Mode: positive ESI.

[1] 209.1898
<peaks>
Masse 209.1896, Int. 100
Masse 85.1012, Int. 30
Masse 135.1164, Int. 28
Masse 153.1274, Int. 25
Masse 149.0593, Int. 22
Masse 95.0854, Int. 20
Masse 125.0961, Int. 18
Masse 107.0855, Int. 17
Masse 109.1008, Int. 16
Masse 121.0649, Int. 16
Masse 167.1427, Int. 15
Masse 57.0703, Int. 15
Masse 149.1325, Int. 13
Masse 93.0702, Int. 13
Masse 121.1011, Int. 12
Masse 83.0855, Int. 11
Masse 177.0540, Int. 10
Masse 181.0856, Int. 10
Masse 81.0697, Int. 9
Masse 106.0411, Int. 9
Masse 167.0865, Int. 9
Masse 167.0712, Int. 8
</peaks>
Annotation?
The ion is C14H25O+. Retention time: 5.3 min.
Assigned peaks: 57.0703: C4H9+; 81.0697: C6H9+; 83.0855: C6H11+; 85.1012: C6H13+; 93.0702: C7H9+; 95.0854: C7H11+; 107.0855: C8H11+; 109.1008: C8H13+; 121.1011: C9H13+; 125.0961: C8H13O+; 135.1164: C10H15+; 149.1325: C11H17+; 153.1274: C10H17O+; 167.1427: C11H19O+; 209.1896: C14H25O+ precursor
Possible structures for C14H26O2 [M+H-H2O]+ (probability): 2,4,7,9-Tetramethyl-5-decyne-4,7-diol, CC(C)CC(C)(O)C#CC(C)(O)CC(C)C: 0.24; not listed: 0.76

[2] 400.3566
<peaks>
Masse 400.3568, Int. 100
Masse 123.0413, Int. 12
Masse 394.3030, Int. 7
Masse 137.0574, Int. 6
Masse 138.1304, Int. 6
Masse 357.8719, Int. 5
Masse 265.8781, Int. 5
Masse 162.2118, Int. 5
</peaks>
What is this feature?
Tentative composition C27H46NO+. Another ion of the same compound would help confirm this. Retention time: 4.7 min.

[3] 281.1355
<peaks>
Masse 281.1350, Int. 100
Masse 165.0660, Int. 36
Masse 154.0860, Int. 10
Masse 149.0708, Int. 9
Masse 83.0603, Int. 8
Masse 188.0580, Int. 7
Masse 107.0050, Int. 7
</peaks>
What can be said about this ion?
Tentative composition C13H22NaO5+. Another ion of the same compound would help confirm this. Retention time: 2.0 min.

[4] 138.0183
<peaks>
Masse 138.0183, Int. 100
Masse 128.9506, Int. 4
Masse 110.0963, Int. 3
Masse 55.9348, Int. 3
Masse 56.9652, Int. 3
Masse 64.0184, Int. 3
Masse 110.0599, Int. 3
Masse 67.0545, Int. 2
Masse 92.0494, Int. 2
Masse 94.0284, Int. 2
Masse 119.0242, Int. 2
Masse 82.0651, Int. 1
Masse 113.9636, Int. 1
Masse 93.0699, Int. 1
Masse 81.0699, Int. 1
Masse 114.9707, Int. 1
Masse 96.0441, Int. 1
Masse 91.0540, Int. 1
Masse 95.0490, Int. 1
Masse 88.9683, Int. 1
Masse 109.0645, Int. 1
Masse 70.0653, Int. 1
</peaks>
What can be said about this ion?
Tentative composition C6H4NO3+. Possibly formed in the source. Retention time: 0.6 min.

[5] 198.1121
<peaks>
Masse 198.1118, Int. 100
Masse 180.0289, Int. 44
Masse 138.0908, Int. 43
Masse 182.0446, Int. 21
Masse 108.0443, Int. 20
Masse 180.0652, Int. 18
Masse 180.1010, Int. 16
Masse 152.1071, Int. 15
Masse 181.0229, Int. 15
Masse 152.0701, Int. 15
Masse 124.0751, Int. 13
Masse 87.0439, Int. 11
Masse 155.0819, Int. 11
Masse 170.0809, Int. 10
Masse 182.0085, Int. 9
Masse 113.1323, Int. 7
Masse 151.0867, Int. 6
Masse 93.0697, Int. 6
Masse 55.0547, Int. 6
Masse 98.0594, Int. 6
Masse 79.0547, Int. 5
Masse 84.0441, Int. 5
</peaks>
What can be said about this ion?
Tentative composition C10H16NO3+. Retention time: 0.6 min.
Assigned peaks: 55.0547: C4H7+; 79.0547: C6H7+; 84.0441: C4H6NO+; 87.0439: C4H7O2+; 93.0697: C7H9+; 98.0594: C5H8NO+; 108.0443: C6H6NO+; 124.0751: C7H10NO+; 138.0908: C8H12NO+; 152.0701: C8H10NO2+; 152.1071: C9H14NO+; 170.0809: C8H12NO3+; 180.1010: C10H14NO2+; 198.1118: C10H16NO3+ precursor
Possible structures for C10H15NO3 [M+H]+ (probability): Mutanocyclin, CC(=O)C1=C(O)C(CC(C)C)NC1=O: 0.07; 3-ethyl-2-pentan-3-ylidene-1,3-oxazolidine-4,5-dione, CCC(CC)=C1OC(=O)C(=O)N1CC: 0.04; not listed: 0.89

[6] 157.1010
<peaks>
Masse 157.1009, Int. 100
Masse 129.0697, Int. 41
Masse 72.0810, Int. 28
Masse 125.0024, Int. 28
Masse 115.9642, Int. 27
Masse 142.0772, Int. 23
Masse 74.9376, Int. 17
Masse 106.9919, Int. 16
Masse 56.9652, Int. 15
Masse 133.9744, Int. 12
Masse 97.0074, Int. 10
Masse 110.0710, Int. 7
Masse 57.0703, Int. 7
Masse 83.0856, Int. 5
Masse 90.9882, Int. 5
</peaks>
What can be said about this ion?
The ion is C12H13+. Another ion of the same compound would help confirm this. Retention time: 3.3 min.

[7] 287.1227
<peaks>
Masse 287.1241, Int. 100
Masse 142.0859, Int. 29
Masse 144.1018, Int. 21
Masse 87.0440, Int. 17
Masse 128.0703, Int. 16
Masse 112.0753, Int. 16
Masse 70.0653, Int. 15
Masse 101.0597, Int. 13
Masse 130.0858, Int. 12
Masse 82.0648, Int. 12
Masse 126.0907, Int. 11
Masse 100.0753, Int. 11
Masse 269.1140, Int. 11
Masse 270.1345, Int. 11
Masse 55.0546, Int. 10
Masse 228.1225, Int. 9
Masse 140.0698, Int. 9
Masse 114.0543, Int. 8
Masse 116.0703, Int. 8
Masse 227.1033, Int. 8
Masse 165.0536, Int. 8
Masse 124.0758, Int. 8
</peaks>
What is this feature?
Tentative formulas, best first: C12H19N2O6+ (74% of fragment height). If right, neutral C12H18N2O6, [M+H]+. If C12H19N2O6+: assigned ions: 228.1225 C11H18NO4+, 227.1033 C10H15N2O4+, 165.0536 C9H9O3+, 144.1018 C7H14NO2+, 142.0859 C7H12NO2+, 140.0698 C7H10NO2+, 130.0858 C6H12NO2+, 128.0703 C6H10NO2+, 126.0907 C7H12NO+, 124.0758 C7H10NO+, 116.0703 C5H10NO2+, 114.0543 C5H8NO2+, 112.0753 C6H10NO+, 101.0597 C5H9O2+, 100.0753 C5H10NO+, 87.0440 C4H7O2+, 82.0648 C5H8N+, 70.0653 C4H8N+, 55.0546 C4H7+. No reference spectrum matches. Retention time: 0.4 min.

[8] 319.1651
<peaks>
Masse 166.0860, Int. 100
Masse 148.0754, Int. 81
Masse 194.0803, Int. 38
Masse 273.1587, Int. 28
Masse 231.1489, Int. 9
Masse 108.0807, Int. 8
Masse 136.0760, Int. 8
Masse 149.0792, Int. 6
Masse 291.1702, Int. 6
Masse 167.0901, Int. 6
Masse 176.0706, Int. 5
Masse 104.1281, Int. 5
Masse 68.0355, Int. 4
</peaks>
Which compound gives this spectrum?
Ion C17H23N2O4+, likely [M+H]+ of C17H22N2O4; structure open. Retention time: 3.5 min.
Assigned peaks: 108.0807: C7H10N+; 136.0760: C8H10NO+; 148.0754: C9H10NO+; 166.0860: C9H12NO2+; 176.0706: C10H10NO2+; 194.0803: C10H12NO3+; 231.1489: C14H19N2O+; 273.1587: C16H21N2O2+; 291.1702: C16H23N2O3+

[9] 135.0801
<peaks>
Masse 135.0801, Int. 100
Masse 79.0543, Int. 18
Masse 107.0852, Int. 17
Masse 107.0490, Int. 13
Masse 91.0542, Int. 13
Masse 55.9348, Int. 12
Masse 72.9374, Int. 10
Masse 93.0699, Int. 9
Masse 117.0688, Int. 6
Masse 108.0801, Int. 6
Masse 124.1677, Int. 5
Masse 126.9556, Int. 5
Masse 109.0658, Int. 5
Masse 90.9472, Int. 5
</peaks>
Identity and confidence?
The ion is C9H11O+. A better scan would help confirm this. Retention time: 2.3 min.
Assigned peaks: 79.0543: C6H7+; 91.0542: C7H7+; 93.0699: C7H9+; 107.0490: C7H7O+; 107.0852: C8H11+; 117.0688: C9H9+; 135.0801: C9H11O+ precursor

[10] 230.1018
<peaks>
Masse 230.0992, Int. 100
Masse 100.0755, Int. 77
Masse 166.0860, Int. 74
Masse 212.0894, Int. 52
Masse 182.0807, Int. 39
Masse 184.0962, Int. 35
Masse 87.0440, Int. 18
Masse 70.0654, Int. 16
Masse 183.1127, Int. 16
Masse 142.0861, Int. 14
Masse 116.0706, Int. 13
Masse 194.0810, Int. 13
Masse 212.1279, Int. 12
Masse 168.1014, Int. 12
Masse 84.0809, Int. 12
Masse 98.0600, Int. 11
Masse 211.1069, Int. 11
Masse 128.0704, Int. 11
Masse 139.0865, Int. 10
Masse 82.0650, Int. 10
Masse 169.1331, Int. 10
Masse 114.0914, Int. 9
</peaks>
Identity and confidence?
Losses from the precursor: 2 H2O to 194.0810, CH2O2 to 184.0962, CH2O2 + H2O to 166.0860, C5H8O4 to 98.0600. Low-mass fragments fit 166.0860 C9H12NO2+, 142.0861 C7H12NO2+, 139.0865 C7H11N2O+, 128.0704 C6H10NO2+, 116.0706 C5H10NO2+, 114.0914 C6H12NO+, 100.0755 C5H10NO+, 98.0600 C5H8NO+, 87.0440 C4H7O2+, 84.0809 C5H10N+, 82.0650 C5H8N+, 70.0654 C4H8N+. Possible markers: 84.0809 (lysine or pipecolate immonium), 70.0654 (proline immonium). No confident formula. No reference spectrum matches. Retention time: 0.3 min.

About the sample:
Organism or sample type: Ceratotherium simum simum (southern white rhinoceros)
Acquired on: Q Exactive
Preparation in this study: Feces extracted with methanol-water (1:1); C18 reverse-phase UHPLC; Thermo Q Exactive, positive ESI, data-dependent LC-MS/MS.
Latitude and longitude as deposited: 32.88 N, 117.23 W
Material: feces
Setting: zoo
Sex: female
Health: healthy
Method: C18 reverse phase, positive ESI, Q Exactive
Extract: methanol-water (1:1)
Title: SD Zoo - Rhino fecal samples 2019
Repository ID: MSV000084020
